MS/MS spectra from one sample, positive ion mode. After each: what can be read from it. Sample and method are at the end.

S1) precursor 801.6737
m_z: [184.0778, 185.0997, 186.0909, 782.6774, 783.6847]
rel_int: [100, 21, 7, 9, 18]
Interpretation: Ion formula probably C46H92N2O6P+. What was isolated is the M+2 isotope of that ion. Retention time: 1381 s.

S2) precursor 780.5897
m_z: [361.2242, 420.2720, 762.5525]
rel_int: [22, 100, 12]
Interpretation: Ion formula probably C45H83NO7P+. A better scan would help confirm this. Retention time: 1386 s.

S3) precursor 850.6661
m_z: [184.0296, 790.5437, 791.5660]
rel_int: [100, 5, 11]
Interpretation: Ion formula probably C50H93NO7P+. A better scan would help confirm this. Retention time: 1388 s.

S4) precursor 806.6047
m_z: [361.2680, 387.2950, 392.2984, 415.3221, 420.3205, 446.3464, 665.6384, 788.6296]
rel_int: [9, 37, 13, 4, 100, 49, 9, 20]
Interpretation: The ion is C47H85NO7P+. A better scan would help confirm this. Retention time: 1391 s.

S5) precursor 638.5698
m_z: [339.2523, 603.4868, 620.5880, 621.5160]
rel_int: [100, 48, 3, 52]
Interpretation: Ion formula probably C39H76NO5+. Retention time: 1403 s.
Peaks:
- 339.2523 C20H35O4+

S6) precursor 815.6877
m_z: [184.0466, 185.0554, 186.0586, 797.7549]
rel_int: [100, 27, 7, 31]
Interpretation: Ion formula probably C47H94N2O6P+. What was isolated is the M+2 isotope of that ion. Retention time: 1405 s.

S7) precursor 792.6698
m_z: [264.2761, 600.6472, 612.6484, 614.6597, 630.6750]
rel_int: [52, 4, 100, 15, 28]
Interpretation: The ion is C48H90NO7+. A better scan would help confirm this. Retention time: 1410 s.

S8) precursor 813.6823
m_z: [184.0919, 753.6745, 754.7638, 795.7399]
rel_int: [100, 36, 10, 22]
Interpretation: Ion formula probably C47H94N2O6P+. A better scan would help confirm this. Some main peaks are unassigned, so the spectrum may be mixed. Retention time: 1421 s.

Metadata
Species: Homo sapiens
Acquired on: LTQ Velos ETD
Method: LC-MS/MS lipidomics positive mode
Clinical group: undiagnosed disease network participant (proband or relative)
Material: blood plasma
Title: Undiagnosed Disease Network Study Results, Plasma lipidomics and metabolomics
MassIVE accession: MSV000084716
